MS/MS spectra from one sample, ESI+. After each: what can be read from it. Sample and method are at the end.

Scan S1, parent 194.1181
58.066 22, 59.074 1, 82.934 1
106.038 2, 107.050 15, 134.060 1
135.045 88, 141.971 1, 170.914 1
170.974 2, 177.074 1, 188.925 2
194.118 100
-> Likely formula C11H16NO2 ([M]+, ion C11H16NO2+). Eluted at 122 s.
Possible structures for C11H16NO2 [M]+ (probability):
- 57% (4-carboxyphenyl)methyl-trimethylazanium, C[N+](C)(C)Cc1ccc(C(=O)O)cc1
- 6% (3-carboxyphenyl)methyl-trimethylazanium, C[N+](C)(C)Cc1cccc(C(=O)O)c1
- 37% something else
Peaks:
- m/z 58.066 C3H8N+ (loss of C8H8O2)
- m/z 107.050 C7H7O+ (loss of C4H9NO)
- m/z 135.045 C8H7O2+ (loss of C3H9N)
- m/z 194.118 C11H16NO2+ (precursor)

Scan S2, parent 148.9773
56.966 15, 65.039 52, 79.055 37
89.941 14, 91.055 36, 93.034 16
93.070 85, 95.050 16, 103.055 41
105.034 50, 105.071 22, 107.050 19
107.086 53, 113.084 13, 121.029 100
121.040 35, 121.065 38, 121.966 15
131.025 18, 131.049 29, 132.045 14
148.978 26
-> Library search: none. Formula: undetermined. Mass differences fit HCN to 121.966. Eluted at 119 s.

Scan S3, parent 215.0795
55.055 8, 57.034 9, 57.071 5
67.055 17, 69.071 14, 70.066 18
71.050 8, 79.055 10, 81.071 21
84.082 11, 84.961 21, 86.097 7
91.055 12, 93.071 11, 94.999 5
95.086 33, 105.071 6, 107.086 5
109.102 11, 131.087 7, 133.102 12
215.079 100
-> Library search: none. Formula: undetermined. Small ions: 107.086 C8H11+, 105.071 C8H9+, 95.086 C7H11+, 93.071 C7H9+, 91.055 C7H7+, 84.082 C5H10N+, 81.071 C6H9+, 79.055 C6H7+, 71.050 C4H7O+, 70.066 C4H8N+, 69.071 C5H9+, 67.055 C5H7+, 57.071 C4H9+, 57.034 C3H5O+, 55.055 C4H7+. Commonly read as 91.055 (benzyl or tropylium), 84.082 (lysine or pipecolate immonium), 70.066 (proline immonium), though other structures fit. Eluted at 117 s.

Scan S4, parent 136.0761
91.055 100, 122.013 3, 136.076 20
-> Tentative composition C8H10NO+. Eluted at 126 s.
Peaks:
- m/z 91.055 C7H7+ (loss of CH3NO)
- m/z 136.076 C8H10NO+ (precursor)

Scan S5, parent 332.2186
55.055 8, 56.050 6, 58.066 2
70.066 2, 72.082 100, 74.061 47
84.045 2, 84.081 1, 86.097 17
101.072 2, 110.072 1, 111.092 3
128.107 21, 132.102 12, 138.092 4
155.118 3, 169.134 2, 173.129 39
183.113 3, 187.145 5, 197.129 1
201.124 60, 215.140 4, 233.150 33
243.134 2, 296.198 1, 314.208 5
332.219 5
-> Likely formula C15H29N3O5 ([M+H]+, ion C15H30N3O5+). Class: Polypeptides. Eluted at 135 s.
Possible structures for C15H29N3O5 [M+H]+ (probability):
- 7% Leu-Thr-Val, CC(C)CC(N)C(=O)NC(C(=O)NC(C(=O)O)C(C)C)C(C)O
- 7% Val-Thr-Leu, CC(C)CC(NC(=O)C(NC(=O)C(N)C(C)C)C(C)O)C(=O)O
- 86% something else
Peaks:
- m/z 55.055 C4H7+
- m/z 56.050 C3H6N+
- m/z 72.082 C4H10N+
- m/z 74.061 C3H8NO+
- m/z 86.097 C5H12N+
- m/z 128.107 C7H14NO+
- m/z 132.102 C6H14NO2+
- m/z 138.092 C8H12NO+ (loss of C7H18N2O4)
- m/z 173.129 C8H17N2O2+ (loss of C7H13NO3)
- m/z 187.145 C9H19N2O2+ (loss of C6H11NO3)
- m/z 201.124 C9H17N2O3+ (loss of C6H13NO2)
- m/z 233.150 C10H21N2O4+ (loss of C5H9NO)
- m/z 332.219 C15H30N3O5+ (precursor)

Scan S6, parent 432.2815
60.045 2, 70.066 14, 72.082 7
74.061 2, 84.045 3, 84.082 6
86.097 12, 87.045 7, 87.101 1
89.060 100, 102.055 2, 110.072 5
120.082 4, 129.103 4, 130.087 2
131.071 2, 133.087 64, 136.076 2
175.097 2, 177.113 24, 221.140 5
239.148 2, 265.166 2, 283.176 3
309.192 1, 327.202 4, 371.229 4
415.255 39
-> [M+NH4]+ of C18H38O10, probably Nonaethylene glycol, OCCOCCOCCOCCOCCOCCOCCOCCOCCO. Class: Organooxygen compounds. Eluted at 136 s.
Possible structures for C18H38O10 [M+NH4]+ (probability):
- 86% Nonaethylene glycol, OCCOCCOCCOCCOCCOCCOCCOCCOCCO
- 14% something else
Peaks:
- m/z 87.045 C4H7O2+
- m/z 89.060 C4H9O2+ from *CCOCCO
- m/z 133.087 C6H13O3+ from *CCOCCOCCO
- m/z 177.113 C8H17O4+ from *CCOCCOCCOCCO
- m/z 221.140 C10H21O5+ from *CCOCCOCCOCCOCCO
- m/z 415.255 C18H39O10+ (loss of NH3)

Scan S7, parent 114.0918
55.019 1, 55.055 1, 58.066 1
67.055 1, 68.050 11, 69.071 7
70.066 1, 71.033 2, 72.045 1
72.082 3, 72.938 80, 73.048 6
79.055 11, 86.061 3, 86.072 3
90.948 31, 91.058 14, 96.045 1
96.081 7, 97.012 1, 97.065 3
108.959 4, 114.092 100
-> Likely formula C6H11NO ([M+H]+, ion C6H12NO+). Eluted at 117 s.

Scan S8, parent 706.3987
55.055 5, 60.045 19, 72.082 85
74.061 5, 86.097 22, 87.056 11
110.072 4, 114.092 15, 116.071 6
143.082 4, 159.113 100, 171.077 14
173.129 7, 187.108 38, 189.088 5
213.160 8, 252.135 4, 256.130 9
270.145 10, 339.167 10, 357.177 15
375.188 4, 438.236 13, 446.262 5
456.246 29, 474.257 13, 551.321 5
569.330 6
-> Likely formula C30H55N7O12 ([M+H]+, ion C30H56N7O12+). Eluted at 135 s.
Possible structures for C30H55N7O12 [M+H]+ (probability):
- 17% CC(C)CC(NC(=O)C(NC(=O)C(CO)NC(=O)C(NC(=O)C(NC(=O)C(N)CO)C(C)C)C(C)O)C(C)C)C(=O)NC(C(=O)O)C(C)O (in silico)
- 83% something else
Peaks:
- m/z 55.055 C4H7+
- m/z 60.045 C2H6NO+
- m/z 72.082 C4H10N+
- m/z 74.061 C3H8NO+
- m/z 86.097 C5H12N+
- m/z 87.056 C3H7N2O+
- m/z 110.072 C5H8N3+
- m/z 114.092 C6H12NO+
- m/z 116.071 C5H10NO2+
- m/z 159.113 C7H15N2O2+
- m/z 171.077 C7H11N2O3+
- m/z 173.129 C8H17N2O2+
- m/z 187.108 C8H15N2O3+
- m/z 189.088 C7H13N2O4+
- m/z 213.160 C11H21N2O2+
- m/z 339.167 C14H27O9+
- m/z 357.177 C14H29O10+
- m/z 551.321 C25H47N2O11+ (loss of C5H9N5O)

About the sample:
Species: Mus musculus
MS platform: Q Exactive Plus
Study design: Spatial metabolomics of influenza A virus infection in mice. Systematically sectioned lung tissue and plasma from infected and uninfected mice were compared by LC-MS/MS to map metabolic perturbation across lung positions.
Sample metadata: material: lung tissue; method: C8 reverse phase, positive polarity, ddMS2, Q Exactive Plus; treatment: uninfected control; extract: methanol-water then dichloromethane-methanol; health: healthy
Project: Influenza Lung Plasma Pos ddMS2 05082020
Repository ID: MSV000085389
